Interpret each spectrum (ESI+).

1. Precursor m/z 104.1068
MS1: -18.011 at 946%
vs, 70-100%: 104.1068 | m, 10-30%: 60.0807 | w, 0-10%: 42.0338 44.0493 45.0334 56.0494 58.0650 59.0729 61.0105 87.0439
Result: Likely Choline, C[N+](C)(C)CCO (C5H14NO, [M]+). Likely class: Organonitrogen compounds. Retention time: 4.2 min. Collision energy 50.
Peak formulas, by exact mass: 45.0334 C2H5O+ (C3H9N lost); 56.0494 C3H6N+ (C2H8O lost); 58.0650 C3H8N+ dimethyliminium; 60.0807 C3H10N+ protonated trimethylamine; 104.1068 C5H14NO+ (precursor)
Chance of each structure for C5H14NO [M]+: Choline, C[N+](C)(C)CCO, p=89%; something else, p=11%

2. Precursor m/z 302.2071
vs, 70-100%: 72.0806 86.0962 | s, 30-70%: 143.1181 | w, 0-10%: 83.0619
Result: [M+H]+ of C14H27N3O4; a weak lead is Val-Ile-Ala, CCC(C)C(NC(=O)C(N)C(C)C)C(=O)NC(C)C(=O)O or something close to it. Retention time: 4.2 min. Collision energy 50.
Peak formulas, by exact mass: 72.0806 C4H10N+; 86.0962 C5H12N+; 143.1181 C7H15N2O+
Chance of each structure for C14H27N3O4 [M+H]+: Val-Ala-Ile, CCC(C)C(NC(=O)C(C)NC(=O)C(N)C(C)C)C(=O)O, p=30%; Val-Ile-Ala, CCC(C)C(NC(=O)C(N)C(C)C)C(=O)NC(C)C(=O)O, p=10%; Ala-Val-Ile, CCC(C)C(NC(=O)C(NC(=O)C(C)N)C(C)C)C(=O)O, p=8%; Ala-Val-Leu, CC(C)CC(NC(=O)C(NC(=O)C(C)N)C(C)C)C(=O)O, p=8%; Ile-Val-Ala, CCC(C)C(N)C(=O)NC(C(=O)NC(C)C(=O)O)C(C)C, p=5%; something else, p=39%

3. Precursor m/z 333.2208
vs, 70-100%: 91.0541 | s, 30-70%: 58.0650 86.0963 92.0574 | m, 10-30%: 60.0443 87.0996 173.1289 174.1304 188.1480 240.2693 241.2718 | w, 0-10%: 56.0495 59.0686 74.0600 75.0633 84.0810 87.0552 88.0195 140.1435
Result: Ion C15H30N3O5+, likely [M+H]+ of C15H29N3O5; structure open. Likely class: Carboxylic acids and derivatives. What was isolated is the M+1 isotope of that ion. Retention time: 4.2 min. Collision energy 50.

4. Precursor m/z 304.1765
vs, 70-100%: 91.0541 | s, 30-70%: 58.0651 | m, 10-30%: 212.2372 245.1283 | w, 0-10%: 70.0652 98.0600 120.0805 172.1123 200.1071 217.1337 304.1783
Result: [M+H]+ of C15H21N5O2; probably N=C(N)NCCCC1NC(=O)C(Cc2ccccc2)NC1=O or a near isomer. Likely class: Carboxylic acids and derivatives. The spectrum may be mixed. Retention time: 4.2 min. Collision energy 50.
Peak formulas, by exact mass: 58.0651 C3H8N+; 91.0541 C7H7+; 98.0600 C5H8NO+; 120.0805 C8H10N+; 217.1337 C13H17N2O+ (C2H5N3O lost); 245.1283 C14H17N2O2+ (CH5N3 lost); 304.1783 C15H22N5O2+ (precursor)
Chance of each structure for C15H21N5O2 [M+H]+: N=C(N)NCCCC1NC(=O)C(Cc2ccccc2)NC1=O, p=76%; something else, p=24%

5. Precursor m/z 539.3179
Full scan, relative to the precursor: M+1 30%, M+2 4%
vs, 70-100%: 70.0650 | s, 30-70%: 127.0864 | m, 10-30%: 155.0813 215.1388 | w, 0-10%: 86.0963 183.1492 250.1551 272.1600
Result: [M+H]+ of C25H42N6O7; a weak lead is CCC(C)C(NC(=O)C1CCCN1C(=O)CN)C(=O)NCC(=O)N1CCCC1C(=O)NC(C(=O)O)C(C)C or something close to it. Likely class: Polypeptides. Retention time: 4.2 min. Collision energy 50.
Peak formulas, by exact mass: 70.0650 C4H8N+; 86.0963 C5H12N+; 127.0864 C6H11N2O+; 155.0813 C7H11N2O2+; 215.1388 C10H19N2O3+; 272.1600 C12H22N3O4+
Chance of each structure for C25H42N6O7 [M+H]+: CCC(C)C(NC(=O)C1CCCN1C(=O)CN)C(=O)NCC(=O)N1CCCC1C(=O)NC(C(=O)O)C(C)C, p=24%; CC(C)CC(NC(=O)C1CCCN1C(=O)CN)C(=O)NCC(=O)N1CCCC1C(=O)NC(C(=O)O)C(C)C (in silico), p=5%; something else, p=71%

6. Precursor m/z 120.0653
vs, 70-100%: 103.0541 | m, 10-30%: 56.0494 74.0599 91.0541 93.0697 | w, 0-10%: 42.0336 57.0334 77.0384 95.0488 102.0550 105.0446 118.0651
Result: Composition C4H10NO3+; not identified further. The spectrum may be mixed. Retention time: 4.2 min. Collision energy 50.

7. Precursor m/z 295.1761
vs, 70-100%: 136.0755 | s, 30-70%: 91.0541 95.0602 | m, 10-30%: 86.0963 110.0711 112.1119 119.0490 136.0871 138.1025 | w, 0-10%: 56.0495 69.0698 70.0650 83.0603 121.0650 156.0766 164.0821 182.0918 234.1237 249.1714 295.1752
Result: Ion formula probably C14H23N4O3+. The spectrum may be mixed. Retention time: 4.2 min. Collision energy 50.
Peak formulas, by exact mass: 69.0698 C5H9+; 86.0963 C5H12N+; 91.0541 C7H7+; 95.0602 C5H7N2+; 110.0711 C5H8N3+; 112.1119 C7H14N+; 119.0490 C8H7O+; 136.0755 C8H10NO+; 136.0871 C7H10N3+; 138.1025 C7H12N3+; 156.0766 C6H10N3O2+; 182.0918 C8H12N3O2+; 234.1237 C12H16N3O2+ (C2H7NO lost); 249.1714 C13H21N4O+ (CH2O2 lost); 295.1752 C14H23N4O3+ (precursor)

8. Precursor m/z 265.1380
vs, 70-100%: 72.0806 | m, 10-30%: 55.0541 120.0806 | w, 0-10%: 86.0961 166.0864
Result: Small ions: 120.0806 C8H10N+, 72.0806 C4H10N+, 55.0541 C4H7+. Often a marker: 120.0806 (phenylalanine immonium); isomers are possible. Formula: undetermined. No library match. The spectrum may be mixed. Retention time: 4.2 min. Collision energy 50.

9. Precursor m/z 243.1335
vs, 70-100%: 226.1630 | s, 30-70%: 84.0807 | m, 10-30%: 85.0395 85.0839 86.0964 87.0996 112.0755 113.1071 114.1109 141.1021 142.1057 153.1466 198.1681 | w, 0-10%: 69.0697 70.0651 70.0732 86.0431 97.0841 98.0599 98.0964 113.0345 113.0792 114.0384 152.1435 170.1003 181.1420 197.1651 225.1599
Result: Composition C11H19N2O4+; not identified further. This scan alone may not settle the call. Much of the strong signal is not assigned to this ion. The spectrum may be mixed. Retention time: 4.2 min. Collision energy 50.

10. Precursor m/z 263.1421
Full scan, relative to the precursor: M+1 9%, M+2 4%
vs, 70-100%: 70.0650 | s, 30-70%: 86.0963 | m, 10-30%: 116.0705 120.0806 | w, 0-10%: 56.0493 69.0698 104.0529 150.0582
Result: Ion C11H23N2O3S+, likely [M+H]+ of C11H22N2O3S; structure open. Likely class: Carboxylic acids and derivatives. Retention time: 4.2 min. Collision energy 50.
Peak formulas, by exact mass: 69.0698 C5H9+; 70.0650 C4H8N+; 86.0963 C5H12N+; 116.0705 C5H10NO2+; 120.0806 C8H10N+
Chance of each structure for C11H22N2O3S [M+H]+: Leu-met, CSCCC(NC(=O)C(N)CC(C)C)C(=O)O, p=17%; H-Ile-Met-OH, CCC(C)C(N)C(=O)NC(CCSC)C(=O)O, p=7%; something else, p=76%

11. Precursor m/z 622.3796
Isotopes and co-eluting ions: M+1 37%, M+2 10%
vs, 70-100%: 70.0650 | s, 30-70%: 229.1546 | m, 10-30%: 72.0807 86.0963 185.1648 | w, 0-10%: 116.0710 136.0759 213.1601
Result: Small ions: 86.0963 C5H12N+, 72.0807 C4H10N+, 70.0650 C4H8N+. Often a marker: 86.0963 (leucine or isoleucine immonium), 70.0650 (proline immonium); isomers are possible. Formula: undetermined. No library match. Retention time: 4.2 min. Collision energy 50.

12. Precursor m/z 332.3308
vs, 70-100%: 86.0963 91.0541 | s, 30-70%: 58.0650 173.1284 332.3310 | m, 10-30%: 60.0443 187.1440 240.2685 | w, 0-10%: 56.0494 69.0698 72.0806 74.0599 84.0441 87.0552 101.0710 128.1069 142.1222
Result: [M]+ of C23H42N; probably Benzyl-dimethyl-tetradecylammonium, CCCCCCCCCCCCCC[N+](C)(C)Cc1ccccc1 or a near isomer. Likely class: Benzene and substituted derivatives. The spectrum may be mixed. Retention time: 4.2 min. Collision energy 50.
Peak formulas, by exact mass: 58.0650 C3H8N+; 69.0698 C5H9+; 72.0806 C4H10N+; 86.0963 C5H12N+; 91.0541 C7H7+; 240.2685 C16H34N+ (C7H8 lost); 332.3310 C23H42N+ (precursor)
Chance of each structure for C23H42N [M]+: Benzyl-dimethyl-tetradecylammonium, CCCCCCCCCCCCCC[N+](C)(C)Cc1ccccc1, p=79%; benzyl-dodecyl-diethylazanium, CCCCCCCCCCCC[N+](CC)(CC)Cc1ccccc1, p=7%; something else, p=14%

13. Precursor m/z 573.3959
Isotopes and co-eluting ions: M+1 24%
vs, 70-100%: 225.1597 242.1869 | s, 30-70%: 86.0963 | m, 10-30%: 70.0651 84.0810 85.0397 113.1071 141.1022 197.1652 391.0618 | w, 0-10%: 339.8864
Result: Small ions: 141.1022 C7H13N2O+, 113.1071 C6H13N2+, 86.0963 C5H12N+, 85.0397 C3H5N2O+, 84.0810 C5H10N+, 70.0651 C4H8N+. Often a marker: 86.0963 (leucine or isoleucine immonium), 84.0810 (lysine or pipecolate immonium), 70.0651 (proline immonium); isomers are possible. Candidate ion formulas, none certain: C27H53N6O7+ (90% of fragment height). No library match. Retention time: 4.2 min. Collision energy 50.

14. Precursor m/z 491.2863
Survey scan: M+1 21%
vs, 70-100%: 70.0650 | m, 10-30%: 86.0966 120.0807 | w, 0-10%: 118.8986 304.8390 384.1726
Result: Ion C25H39N4O6+, likely [M+H]+ of C25H38N4O6; structure open. This scan alone may not settle the call. Retention time: 4.2 min. Collision energy 50.
Peak formulas, by exact mass: 70.0650 C4H8N+; 86.0966 C5H12N+; 120.0807 C8H10N+
Chance of each structure for C25H38N4O6 [M+H]+: CC(C)CC(NC(=O)C(N)C(C)C)C(=O)N1CCCC1C(=O)NC(Cc1ccc(O)cc1)C(=O)O (in silico), p=7%; CCC(C)C(NC(=O)C(N)C(C)C)C(=O)N1CCCC1C(=O)NC(Cc1ccc(O)cc1)C(=O)O (in silico), p=4%; something else, p=89%

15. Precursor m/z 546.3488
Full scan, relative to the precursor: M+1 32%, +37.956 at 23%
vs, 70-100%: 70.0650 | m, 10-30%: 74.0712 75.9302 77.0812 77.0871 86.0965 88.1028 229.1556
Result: Small ions: 86.0965 C5H12N+, 74.0712 C2H8N3+, 70.0650 C4H8N+. Often a marker: 70.0650 (proline immonium); isomers are possible. Formula: undetermined. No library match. Retention time: 4.2 min. Collision energy 50.

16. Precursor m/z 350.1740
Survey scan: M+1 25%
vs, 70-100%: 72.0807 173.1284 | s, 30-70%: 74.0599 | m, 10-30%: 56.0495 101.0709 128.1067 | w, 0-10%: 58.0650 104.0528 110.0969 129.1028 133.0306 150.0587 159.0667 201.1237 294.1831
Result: [M+H]+ of C14H27N3O5S; a weak lead is Thr-Val-Met, CSCCC(NC(=O)C(NC(=O)C(N)C(C)O)C(C)C)C(=O)O or something close to it. Likely class: Carboxylic acids and derivatives. Retention time: 4.2 min. Collision energy 50.
Peak formulas, by exact mass: 56.0495 C3H6N+; 58.0650 C3H8N+; 72.0807 C4H10N+; 74.0599 C3H8NO+; 101.0709 C4H9N2O+; 104.0528 C4H10NS+; 110.0969 C7H12N+; 128.1067 C7H14NO+; 129.1028 C6H13N2O+; 150.0587 C5H12NO2S+; 173.1284 C8H17N2O2+; 201.1237 C9H17N2O3+
Chance of each structure for C14H27N3O5S [M+H]+: Thr-Val-Met, CSCCC(NC(=O)C(NC(=O)C(N)C(C)O)C(C)C)C(=O)O, p=67%; Val-Thr-Met, CSCCC(NC(=O)C(NC(=O)C(N)C(C)C)C(C)O)C(=O)O, p=5%; something else, p=28%

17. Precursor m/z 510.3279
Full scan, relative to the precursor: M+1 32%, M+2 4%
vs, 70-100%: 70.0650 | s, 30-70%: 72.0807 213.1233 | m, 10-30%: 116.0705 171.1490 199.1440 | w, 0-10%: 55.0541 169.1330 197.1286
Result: [M+H]+ of C25H43N5O6; a weak lead is CC(C)C(N)C(=O)NC(C(=O)NC(C(=O)N1CCCC1C(=O)N1CCCC1C(=O)O)C(C)C)C(C)C or something close to it. Likely class: Polypeptides. Retention time: 4.2 min. Collision energy 50.
Peak formulas, by exact mass: 70.0650 C4H8N+; 72.0807 C4H10N+; 116.0705 C5H10NO2+; 171.1490 C9H19N2O+; 199.1440 C10H19N2O2+; 213.1233 C10H17N2O3+
Chance of each structure for C25H43N5O6 [M+H]+: CC(C)C(N)C(=O)NC(C(=O)NC(C(=O)N1CCCC1C(=O)N1CCCC1C(=O)O)C(C)C)C(C)C, p=47%; something else, p=53%

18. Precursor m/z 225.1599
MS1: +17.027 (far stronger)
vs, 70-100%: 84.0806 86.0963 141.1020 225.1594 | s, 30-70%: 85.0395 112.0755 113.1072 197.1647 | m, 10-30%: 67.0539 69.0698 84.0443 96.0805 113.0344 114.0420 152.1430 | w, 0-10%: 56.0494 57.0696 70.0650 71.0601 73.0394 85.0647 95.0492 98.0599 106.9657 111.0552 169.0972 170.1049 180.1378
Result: Ion C12H21N2O2+, likely [M+H]+ of C12H20N2O2; structure open. Retention time: 4.2 min. Collision energy 50.
Peak formulas, by exact mass: 56.0494 C3H6N+; 67.0539 C5H7+; 69.0698 C5H9+; 70.0650 C4H8N+; 84.0443 C4H6NO+; 84.0806 C5H10N+; 85.0395 C3H5N2O+; 85.0647 C5H9O+; 86.0963 C5H12N+; 95.0492 C6H7O+; 96.0805 C6H10N+; 98.0599 C5H8NO+; 111.0552 C5H7N2O+; 112.0755 C6H10NO+; 113.0344 C4H5N2O2+; 113.1072 C6H13N2+; 141.1020 C7H13N2O+ (C5H8O lost); 152.1430 C10H18N+ (C2H3NO2 lost); 169.0972 C8H13N2O2+ (C4H8 lost); 180.1378 C11H18NO+ (CH3NO lost); 197.1647 C11H21N2O+ (CO lost); 225.1594 C12H21N2O2+ (precursor)

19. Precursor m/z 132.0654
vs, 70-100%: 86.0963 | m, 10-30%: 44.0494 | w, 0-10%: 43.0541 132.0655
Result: Composition C5H10NO3+; not identified further. Much of the strong signal is not assigned to this ion. The spectrum may be mixed. Retention time: 4.2 min. Collision energy 50.

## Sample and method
Acquired on: Thermo Orbitrap Exploris 240
Run type: pooled QC
This injection: material: Bacterial cells
Project: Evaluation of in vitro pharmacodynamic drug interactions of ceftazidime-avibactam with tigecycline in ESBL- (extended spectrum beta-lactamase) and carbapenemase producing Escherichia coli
